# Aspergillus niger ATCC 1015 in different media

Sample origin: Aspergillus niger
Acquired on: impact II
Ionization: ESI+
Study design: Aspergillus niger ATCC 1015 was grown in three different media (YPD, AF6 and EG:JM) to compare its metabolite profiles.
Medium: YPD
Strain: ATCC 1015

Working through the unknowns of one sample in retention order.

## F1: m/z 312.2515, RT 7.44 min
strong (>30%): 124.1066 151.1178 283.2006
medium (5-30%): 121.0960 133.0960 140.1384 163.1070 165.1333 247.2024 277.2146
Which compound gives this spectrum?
Tentative composition C18H34NO3+. A better scan would help confirm this. Much of the strong signal is not assigned to this ion.

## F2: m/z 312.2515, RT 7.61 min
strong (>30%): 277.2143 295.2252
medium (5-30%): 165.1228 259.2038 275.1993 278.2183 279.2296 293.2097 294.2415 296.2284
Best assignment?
Tentative composition C18H34NO3+. (p = 0.85).
Peaks: m/z 295.2252 C18H31O3+; m/z 294.2415 C18H32NO2+; m/z 277.2143 C18H29O2+; m/z 259.2038 C18H27O+
Chance of each structure for C18H30O3 [M+NH4]+: 8-(5-hexylfuran-2-yl)octanoic acid, CCCCCCc1ccc(CCCCCCCC(=O)O)o1: 0.23; 5-pentyl-2-furannonanoic acid, CCCCCc1ccc(CCCCCCCCC(=O)O)o1: 0.05; not listed: 0.72

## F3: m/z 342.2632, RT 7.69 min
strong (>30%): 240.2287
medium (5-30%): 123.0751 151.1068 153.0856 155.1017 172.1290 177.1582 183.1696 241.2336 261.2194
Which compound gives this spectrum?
Tentative composition C19H36NO4+. Much of the strong signal is not assigned to this ion.

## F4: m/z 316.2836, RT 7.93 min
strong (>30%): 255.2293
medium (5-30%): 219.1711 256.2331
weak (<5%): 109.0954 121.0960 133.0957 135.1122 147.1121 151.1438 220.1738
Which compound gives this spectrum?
Tentative composition C18H38NO3+. (p = 0.65).
Peaks: m/z 255.2293 C16H31O2+

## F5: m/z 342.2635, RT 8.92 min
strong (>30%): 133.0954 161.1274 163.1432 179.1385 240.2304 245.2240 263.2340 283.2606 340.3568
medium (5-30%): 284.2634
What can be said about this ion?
Tentative composition C19H36NO4+. Much of the strong signal is not assigned to this ion.

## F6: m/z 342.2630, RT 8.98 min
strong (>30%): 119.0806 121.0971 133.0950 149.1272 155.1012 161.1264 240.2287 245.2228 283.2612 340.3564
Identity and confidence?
Tentative composition C19H36NO4+. Much of the strong signal is not assigned to this ion.

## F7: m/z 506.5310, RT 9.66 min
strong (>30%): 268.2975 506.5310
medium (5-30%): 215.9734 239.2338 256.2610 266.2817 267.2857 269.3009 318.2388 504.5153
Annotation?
Tentative composition C34H68NO+. (p = 0.69).
Peaks: m/z 506.5310 C34H68NO+ precursor; m/z 268.2975 C18H38N+; m/z 266.2817 C18H36N+; m/z 256.2610 C16H34NO+
Chance of each structure for C34H67NO [M+H]+: N-[(Z)-octadec-9-enyl]hexadecanamide, CCCCCCCCC=CCCCCCCCCNC(=O)CCCCCCCCCCCCCCC: 0.33; not listed: 0.67

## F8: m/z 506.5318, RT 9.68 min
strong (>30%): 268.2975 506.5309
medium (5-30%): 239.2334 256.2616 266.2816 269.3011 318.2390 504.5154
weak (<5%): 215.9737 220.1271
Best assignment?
Tentative composition C34H68NO+. (p = 0.69).
Peaks: m/z 506.5309 C34H68NO+ precursor; m/z 268.2975 C18H38N+; m/z 266.2816 C18H36N+; m/z 256.2616 C16H34NO+
Chance of each structure for C34H67NO [M+H]+: N-[(Z)-octadec-9-enyl]hexadecanamide, CCCCCCCCC=CCCCCCCCCNC(=O)CCCCCCCCCCCCCCC: 0.33; not listed: 0.67

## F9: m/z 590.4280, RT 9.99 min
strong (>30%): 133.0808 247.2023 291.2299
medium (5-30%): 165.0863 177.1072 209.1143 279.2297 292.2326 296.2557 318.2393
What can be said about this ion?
[M+NH4]+ of C31H56O9; a weak lead is CCCCCCCCCc1ccc(OCCOCCOCCOCCOCCOCCOCCOCCO)cc1 or something close to it. Much of the strong signal is not assigned to this ion.

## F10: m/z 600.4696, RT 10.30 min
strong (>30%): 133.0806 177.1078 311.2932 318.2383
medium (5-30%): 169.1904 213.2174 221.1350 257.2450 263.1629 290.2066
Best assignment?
The ion is C30H66NO10+. Much of the strong signal is not assigned to this ion.

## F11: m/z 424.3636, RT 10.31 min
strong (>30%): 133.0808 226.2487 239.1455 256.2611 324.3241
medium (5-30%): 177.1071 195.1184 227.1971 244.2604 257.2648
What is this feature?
Tentative composition C22H50NO6+.

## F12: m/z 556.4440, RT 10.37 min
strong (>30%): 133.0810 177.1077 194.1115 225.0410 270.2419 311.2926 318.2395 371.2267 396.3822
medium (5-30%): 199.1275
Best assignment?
Tentative composition C28H62NO9+. A better scan would help confirm this.

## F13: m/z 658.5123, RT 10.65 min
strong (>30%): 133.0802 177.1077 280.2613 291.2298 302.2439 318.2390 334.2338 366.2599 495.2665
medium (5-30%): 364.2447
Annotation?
Tentative composition C33H72NO11+. This spectrum alone may not be enough to confirm it. (p = 0.67).
Peaks: m/z 291.2298 C19H31O2+; m/z 280.2613 C18H34NO+

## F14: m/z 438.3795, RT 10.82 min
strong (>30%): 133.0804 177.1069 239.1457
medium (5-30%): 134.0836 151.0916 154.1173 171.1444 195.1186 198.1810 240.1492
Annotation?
Tentative composition C23H52NO6+. A better scan would help confirm this. Much of the strong signal is not assigned to this ion.

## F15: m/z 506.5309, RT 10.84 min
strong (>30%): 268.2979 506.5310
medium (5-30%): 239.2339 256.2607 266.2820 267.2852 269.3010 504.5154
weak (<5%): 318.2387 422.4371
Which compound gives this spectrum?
Tentative composition C34H68NO+. (p = 0.69).
Peaks: m/z 506.5310 C34H68NO+ precursor; m/z 268.2979 C18H38N+; m/z 266.2820 C18H36N+; m/z 256.2607 C16H34NO+
Chance of each structure for C34H67NO [M+H]+: N-[(Z)-octadec-9-enyl]hexadecanamide, CCCCCCCCC=CCCCCCCCCNC(=O)CCCCCCCCCCCCCCC: 0.34; not listed: 0.66

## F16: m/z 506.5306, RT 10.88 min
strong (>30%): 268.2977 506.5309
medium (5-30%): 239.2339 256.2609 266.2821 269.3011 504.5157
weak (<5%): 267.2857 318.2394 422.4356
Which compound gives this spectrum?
Tentative composition C34H68NO+. (p = 0.69).
Peaks: m/z 506.5309 C34H68NO+ precursor; m/z 268.2977 C18H38N+; m/z 266.2821 C18H36N+; m/z 256.2609 C16H34NO+
Chance of each structure for C34H67NO [M+H]+: N-[(Z)-octadec-9-enyl]hexadecanamide, CCCCCCCCC=CCCCCCCCCNC(=O)CCCCCCCCCCCCCCC: 0.34; not listed: 0.66

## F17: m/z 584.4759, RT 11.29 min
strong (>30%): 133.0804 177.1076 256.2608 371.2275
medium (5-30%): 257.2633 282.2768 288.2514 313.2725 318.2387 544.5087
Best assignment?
Tentative composition C36H67KNO2+. Another ion of the same compound would help confirm this. Much of the strong signal is not assigned to this ion.

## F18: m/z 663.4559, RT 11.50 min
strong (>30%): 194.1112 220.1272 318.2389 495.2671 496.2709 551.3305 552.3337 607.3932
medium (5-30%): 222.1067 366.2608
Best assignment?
[M+H]+ of C42H63O4P; a weak lead is Tris(2,4-di-tert-butylphenyl)phosphate, CC(C)(C)c1ccc(OP(=O)(Oc2ccc(C(C)(C)C)cc2C(C)(C)C)Oc2ccc(C(C)(C)C)cc2C(C)(C)C)c(C(C)(C)C)c1 or something close to it. (p = 0.57).
Peaks: m/z 607.3932 C38H56O4P+; m/z 551.3305 C34H48O4P+; m/z 495.2671 C30H40O4P+
Chance of each structure for C42H63O4P [M+H]+: Tris(2,4-di-tert-butylphenyl)phosphate, CC(C)(C)c1ccc(OP(=O)(Oc2ccc(C(C)(C)C)cc2C(C)(C)C)Oc2ccc(C(C)(C)C)cc2C(C)(C)C)c(C(C)(C)C)c1: 0.43; tris(2,6-ditert-butylphenyl) phosphate, CC(C)(C)c1cccc(C(C)(C)C)c1OP(=O)(Oc1c(C(C)(C)C)cccc1C(C)(C)C)Oc1c(C(C)(C)C)cccc1C(C)(C)C: 0.06; tris(2,5-ditert-butylphenyl) phosphate, CC(C)(C)c1ccc(C(C)(C)C)c(OP(=O)(Oc2cc(C(C)(C)C)ccc2C(C)(C)C)Oc2cc(C(C)(C)C)ccc2C(C)(C)C)c1: 0.04; not listed: 0.47

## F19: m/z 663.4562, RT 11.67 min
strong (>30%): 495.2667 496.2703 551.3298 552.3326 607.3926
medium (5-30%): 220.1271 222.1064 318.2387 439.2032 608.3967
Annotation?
Likely Tris(2,4-di-tert-butylphenyl)phosphate, CC(C)(C)c1ccc(OP(=O)(Oc2ccc(C(C)(C)C)cc2C(C)(C)C)Oc2ccc(C(C)(C)C)cc2C(C)(C)C)c(C(C)(C)C)c1 (C42H63O4P, [M+H]+). (p = 0.80).
Peaks: m/z 607.3926 C38H56O4P+; m/z 551.3298 C34H48O4P+; m/z 495.2667 C30H40O4P+; m/z 439.2032 C26H32O4P+
Chance of each structure for C42H63O4P [M+H]+: Tris(2,4-di-tert-butylphenyl)phosphate, CC(C)(C)c1ccc(OP(=O)(Oc2ccc(C(C)(C)C)cc2C(C)(C)C)Oc2ccc(C(C)(C)C)cc2C(C)(C)C)c(C(C)(C)C)c1: 0.80; not listed: 0.20

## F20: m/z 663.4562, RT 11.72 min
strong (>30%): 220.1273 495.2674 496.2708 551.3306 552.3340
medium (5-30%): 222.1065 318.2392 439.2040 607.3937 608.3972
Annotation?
Likely Tris(2,4-di-tert-butylphenyl)phosphate, CC(C)(C)c1ccc(OP(=O)(Oc2ccc(C(C)(C)C)cc2C(C)(C)C)Oc2ccc(C(C)(C)C)cc2C(C)(C)C)c(C(C)(C)C)c1 (C42H63O4P, [M+H]+). (p = 0.81).
Peaks: m/z 607.3937 C38H56O4P+; m/z 551.3306 C34H48O4P+; m/z 495.2674 C30H40O4P+; m/z 439.2040 C26H32O4P+
Chance of each structure for C42H63O4P [M+H]+: Tris(2,4-di-tert-butylphenyl)phosphate, CC(C)(C)c1ccc(OP(=O)(Oc2ccc(C(C)(C)C)cc2C(C)(C)C)Oc2ccc(C(C)(C)C)cc2C(C)(C)C)c(C(C)(C)C)c1: 0.81; not listed: 0.19

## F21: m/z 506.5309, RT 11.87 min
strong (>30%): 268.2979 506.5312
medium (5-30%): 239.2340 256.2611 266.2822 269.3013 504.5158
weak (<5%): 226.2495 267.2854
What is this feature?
Tentative composition C34H68NO+. (p = 0.69).
Peaks: m/z 506.5312 C34H68NO+ precursor; m/z 268.2979 C18H38N+; m/z 266.2822 C18H36N+; m/z 256.2611 C16H34NO+
Chance of each structure for C34H67NO [M+H]+: N-[(Z)-octadec-9-enyl]hexadecanamide, CCCCCCCCC=CCCCCCCCCNC(=O)CCCCCCCCCCCCCCC: 0.34; not listed: 0.66

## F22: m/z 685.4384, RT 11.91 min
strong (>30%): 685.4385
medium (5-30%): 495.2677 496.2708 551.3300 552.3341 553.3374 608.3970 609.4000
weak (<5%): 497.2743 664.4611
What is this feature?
Likely formula C42H63O4P ([M+Na]+, ion C42H63NaO4P+). (p = 0.76).
Chance of each structure for C42H63O4P [M+Na]+: Tris(2,4-di-tert-butylphenyl)phosphate, CC(C)(C)c1ccc(OP(=O)(Oc2ccc(C(C)(C)C)cc2C(C)(C)C)Oc2ccc(C(C)(C)C)cc2C(C)(C)C)c(C(C)(C)C)c1: 0.30; not listed: 0.70

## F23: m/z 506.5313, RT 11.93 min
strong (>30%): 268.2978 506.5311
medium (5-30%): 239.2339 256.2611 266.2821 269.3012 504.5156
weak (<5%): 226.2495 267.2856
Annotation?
Tentative composition C34H68NO+. (p = 0.69).
Peaks: m/z 506.5311 C34H68NO+ precursor; m/z 268.2978 C18H38N+; m/z 266.2821 C18H36N+; m/z 256.2611 C16H34NO+
Chance of each structure for C34H67NO [M+H]+: N-[(Z)-octadec-9-enyl]hexadecanamide, CCCCCCCCC=CCCCCCCCCNC(=O)CCCCCCCCCCCCCCC: 0.34; not listed: 0.66

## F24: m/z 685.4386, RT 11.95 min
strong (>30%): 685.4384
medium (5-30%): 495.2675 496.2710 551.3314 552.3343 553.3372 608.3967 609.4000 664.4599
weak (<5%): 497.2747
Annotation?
Likely formula C42H63O4P ([M+Na]+, ion C42H63NaO4P+). (p = 0.76).
Chance of each structure for C42H63O4P [M+Na]+: Tris(2,4-di-tert-butylphenyl)phosphate, CC(C)(C)c1ccc(OP(=O)(Oc2ccc(C(C)(C)C)cc2C(C)(C)C)Oc2ccc(C(C)(C)C)cc2C(C)(C)C)c(C(C)(C)C)c1: 0.30; not listed: 0.70

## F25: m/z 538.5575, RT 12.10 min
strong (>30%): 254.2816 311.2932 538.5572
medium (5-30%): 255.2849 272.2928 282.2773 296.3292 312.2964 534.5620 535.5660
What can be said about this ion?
Tentative composition C35H72NO2+. A better scan would help confirm this. (p = 0.71).
Peaks: m/z 538.5572 C35H72NO2+ precursor; m/z 311.2932 C20H39O2+; m/z 296.3292 C20H42N+; m/z 282.2773 C18H36NO+; m/z 272.2928 C17H38NO+; m/z 254.2816 C17H36N+

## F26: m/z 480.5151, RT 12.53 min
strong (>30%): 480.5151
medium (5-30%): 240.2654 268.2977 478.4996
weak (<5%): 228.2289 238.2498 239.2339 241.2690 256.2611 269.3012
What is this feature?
Tentative composition C32H66NO+.

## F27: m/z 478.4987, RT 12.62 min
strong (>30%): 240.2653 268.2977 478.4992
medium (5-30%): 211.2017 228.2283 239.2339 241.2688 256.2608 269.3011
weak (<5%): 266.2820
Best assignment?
Tentative composition C32H64NO+.

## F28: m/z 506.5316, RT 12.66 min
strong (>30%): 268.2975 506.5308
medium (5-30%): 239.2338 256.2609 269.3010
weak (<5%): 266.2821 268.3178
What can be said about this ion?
Tentative composition C34H68NO+. (p = 0.69).
Peaks: m/z 506.5308 C34H68NO+ precursor; m/z 268.2975 C18H38N+; m/z 256.2609 C16H34NO+
Chance of each structure for C34H67NO [M+H]+: N-[(Z)-octadec-9-enyl]hexadecanamide, CCCCCCCCC=CCCCCCCCCNC(=O)CCCCCCCCCCCCCCC: 0.34; not listed: 0.66

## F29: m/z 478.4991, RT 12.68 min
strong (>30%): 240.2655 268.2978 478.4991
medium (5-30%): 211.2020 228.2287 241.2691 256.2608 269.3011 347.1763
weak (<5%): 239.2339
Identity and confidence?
Tentative composition C32H64NO+.

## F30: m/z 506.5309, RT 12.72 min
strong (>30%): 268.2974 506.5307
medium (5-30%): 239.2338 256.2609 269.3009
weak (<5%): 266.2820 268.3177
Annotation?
Tentative composition C34H68NO+. (p = 0.69).
Peaks: m/z 506.5307 C34H68NO+ precursor; m/z 268.2974 C18H38N+; m/z 256.2609 C16H34NO+
Chance of each structure for C34H67NO [M+H]+: N-[(Z)-octadec-9-enyl]hexadecanamide, CCCCCCCCC=CCCCCCCCCNC(=O)CCCCCCCCCCCCCCC: 0.34; not listed: 0.66

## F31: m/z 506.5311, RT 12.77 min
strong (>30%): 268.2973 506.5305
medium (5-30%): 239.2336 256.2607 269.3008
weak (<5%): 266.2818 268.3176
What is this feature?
Tentative composition C34H68NO+. (p = 0.69).
Peaks: m/z 506.5305 C34H68NO+ precursor; m/z 268.2973 C18H38N+; m/z 256.2607 C16H34NO+
Chance of each structure for C34H67NO [M+H]+: N-[(Z)-octadec-9-enyl]hexadecanamide, CCCCCCCCC=CCCCCCCCCNC(=O)CCCCCCCCCCCCCCC: 0.34; not listed: 0.66

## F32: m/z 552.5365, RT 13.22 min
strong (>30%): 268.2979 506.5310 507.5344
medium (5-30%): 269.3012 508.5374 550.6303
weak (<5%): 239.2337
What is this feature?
Likely formula C35H69NO3 ([M+H]+, ion C35H70NO3+). (p = 0.79).
Peaks: m/z 506.5310 C34H68NO+; m/z 268.2979 C18H38N+

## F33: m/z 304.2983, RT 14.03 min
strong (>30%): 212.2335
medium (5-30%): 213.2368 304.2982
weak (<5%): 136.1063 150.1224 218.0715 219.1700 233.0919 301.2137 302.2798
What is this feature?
Tentative composition C21H38N+. A better scan would help confirm this. Much of the strong signal is not assigned to this ion.

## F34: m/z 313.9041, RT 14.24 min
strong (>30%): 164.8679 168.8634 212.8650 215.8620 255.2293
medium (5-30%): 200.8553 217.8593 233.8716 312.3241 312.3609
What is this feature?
Likely inorganic or metal-containing ion. (p = 0.80)
